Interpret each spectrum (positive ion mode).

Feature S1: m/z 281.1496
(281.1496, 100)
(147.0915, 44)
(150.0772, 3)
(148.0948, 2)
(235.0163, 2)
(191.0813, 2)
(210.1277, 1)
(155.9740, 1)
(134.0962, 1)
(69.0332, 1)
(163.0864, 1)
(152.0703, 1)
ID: Ion formula probably C14H21N2O4+. This scan alone may not settle the call. Collision energy 30.
Peak formulas, by exact mass: 147.0915 C9H11N2+; 150.0772 C5H12NO4+; 191.0813 C10H11N2O2+ (loss of C4H10O2); 281.1496 C14H21N2O4+ precursor

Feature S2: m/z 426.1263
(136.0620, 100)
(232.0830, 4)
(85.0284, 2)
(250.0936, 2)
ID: Ion formula probably C16H20N5O9+. Collision energy 40.
Structure candidates for C16H19N5O9 [M+H]+, most likely first: Aureonuclemycin, Nc1ncnc2c1ncn2C1OC2CC3OC(C(=O)O)C(O)C(O)C3(O)OC2C1O, p=0.07; Nc1ncnc2c1ncn2C1OC(COC2OC(C(=O)O)C(O)C(O)C2O)=CC1O (in silico), p=0.03; other, p=0.90
Peak formulas, by exact mass: 136.0620 C5H6N5+; 232.0830 C10H10N5O2+

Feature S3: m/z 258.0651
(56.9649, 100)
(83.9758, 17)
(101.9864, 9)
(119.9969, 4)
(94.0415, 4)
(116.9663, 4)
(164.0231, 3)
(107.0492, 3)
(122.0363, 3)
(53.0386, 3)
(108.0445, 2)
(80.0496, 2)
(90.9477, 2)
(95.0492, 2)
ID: Likely calcium adduct ion: CaC9H16NO5+. This scan alone may not settle the call. Collision energy 80.

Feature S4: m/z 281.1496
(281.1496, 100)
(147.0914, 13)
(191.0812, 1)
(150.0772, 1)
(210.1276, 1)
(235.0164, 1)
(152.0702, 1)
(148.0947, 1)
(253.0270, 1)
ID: Ion formula probably C14H21N2O4+. This scan alone may not settle the call. Collision energy 25.
Peak formulas, by exact mass: 147.0914 C9H11N2+; 150.0772 C5H12NO4+; 152.0702 C8H10NO2+; 191.0812 C10H11N2O2+ (loss of C4H10O2); 281.1496 C14H21N2O4+ precursor

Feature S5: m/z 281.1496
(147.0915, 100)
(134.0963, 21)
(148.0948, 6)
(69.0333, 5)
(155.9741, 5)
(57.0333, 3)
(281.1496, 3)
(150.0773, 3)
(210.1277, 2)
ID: Ion formula probably C14H21N2O4+. Collision energy 50.
Peak formulas, by exact mass: 69.0333 C4H5O+; 134.0963 C9H12N+; 147.0915 C9H11N2+; 281.1496 C14H21N2O4+ precursor

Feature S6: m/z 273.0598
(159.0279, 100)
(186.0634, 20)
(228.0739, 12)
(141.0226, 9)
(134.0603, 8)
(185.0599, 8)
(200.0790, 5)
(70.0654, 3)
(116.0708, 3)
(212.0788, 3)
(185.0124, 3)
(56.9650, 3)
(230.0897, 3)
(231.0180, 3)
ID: Ion formula probably C10H10N4NaO4+. Collision energy 40.
Peak formulas, by exact mass: 134.0603 C8H8NO+; 159.0279 C5H4N4NaO+; 186.0634 C8H9N3NaO+ (loss of C2HNO3)

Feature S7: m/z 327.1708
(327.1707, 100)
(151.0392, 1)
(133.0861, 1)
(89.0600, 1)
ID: Likely formula C19H22N2O3 ([M+H]+, ion C19H23N2O3+). Collision energy 10.
Peak formulas, by exact mass: 151.0392 C8H7O3+; 327.1707 C19H23N2O3+ precursor

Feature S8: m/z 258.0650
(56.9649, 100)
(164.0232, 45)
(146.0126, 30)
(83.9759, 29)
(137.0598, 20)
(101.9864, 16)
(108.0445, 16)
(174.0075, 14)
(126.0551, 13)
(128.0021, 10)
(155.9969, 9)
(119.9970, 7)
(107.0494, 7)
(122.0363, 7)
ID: Likely calcium adduct ion: CaC9H16NO5+. This scan alone may not settle the call. Collision energy 60.

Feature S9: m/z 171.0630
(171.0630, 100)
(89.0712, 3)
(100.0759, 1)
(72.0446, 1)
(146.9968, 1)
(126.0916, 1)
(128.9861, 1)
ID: By mass alone: 89.0712 C3H9N2O+. No confident formula. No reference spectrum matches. Collision energy 15.

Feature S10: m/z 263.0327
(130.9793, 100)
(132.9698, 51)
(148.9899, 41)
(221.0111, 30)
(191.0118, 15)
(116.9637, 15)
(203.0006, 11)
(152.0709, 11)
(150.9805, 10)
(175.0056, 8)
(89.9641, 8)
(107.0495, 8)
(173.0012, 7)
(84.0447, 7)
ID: Likely iron adduct ion: FeC7H15N2O5+. Collision energy 30.

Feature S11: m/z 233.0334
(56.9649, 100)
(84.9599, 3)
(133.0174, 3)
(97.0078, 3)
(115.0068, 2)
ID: Likely calcium adduct ion: CaC7H13O6+. Collision energy 80.

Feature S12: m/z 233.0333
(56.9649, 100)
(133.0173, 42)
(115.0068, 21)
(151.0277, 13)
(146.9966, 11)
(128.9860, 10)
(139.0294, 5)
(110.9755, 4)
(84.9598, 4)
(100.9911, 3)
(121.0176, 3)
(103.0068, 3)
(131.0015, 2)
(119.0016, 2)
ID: Likely calcium adduct ion: CaC7H13O6+. Collision energy 50.

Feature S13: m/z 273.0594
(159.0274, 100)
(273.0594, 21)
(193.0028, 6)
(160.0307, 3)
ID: Likely formula C10H10N4O4 ([M+Na]+, ion C10H10N4NaO4+). This ion alone may not settle the call. Collision energy 25.
Peak formulas, by exact mass: 159.0274 C5H4N4NaO+; 273.0594 C10H10N4NaO4+ precursor

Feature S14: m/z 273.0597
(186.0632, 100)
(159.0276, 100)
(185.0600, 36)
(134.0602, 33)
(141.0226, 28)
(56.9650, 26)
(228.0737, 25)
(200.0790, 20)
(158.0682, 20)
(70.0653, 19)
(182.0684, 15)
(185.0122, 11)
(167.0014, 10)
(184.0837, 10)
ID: Likely formula C10H10N4O4 ([M+Na]+, ion C10H10N4NaO4+). This scan alone may not settle the call. Collision energy 50.
Structure candidates for C10H10N4O4 [M+Na]+, most likely first: O=c1[nH]cnc2c1ncn2C1OC(CO)C2OC21, p=0.07; O=c1[nH]cnc2c1ncn2C1OC(CO)=CC1O, p=0.03; other, p=0.90
Peak formulas, by exact mass: 70.0653 C4H8N+; 134.0602 C8H8NO+; 158.0682 C7H9N3Na+; 159.0276 C5H4N4NaO+; 182.0684 C9H9N3Na+ (loss of CHNO4); 186.0632 C8H9N3NaO+ (loss of C2HNO3)

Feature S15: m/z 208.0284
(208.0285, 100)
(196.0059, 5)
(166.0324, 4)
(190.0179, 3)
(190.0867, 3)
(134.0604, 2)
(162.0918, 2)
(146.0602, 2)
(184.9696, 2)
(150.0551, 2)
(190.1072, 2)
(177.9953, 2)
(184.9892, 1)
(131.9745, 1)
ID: Mass differences fit H2O to 190.0179. No confident formula. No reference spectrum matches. Collision energy 25.

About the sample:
Organism listed for the study: Homo sapiens
Study: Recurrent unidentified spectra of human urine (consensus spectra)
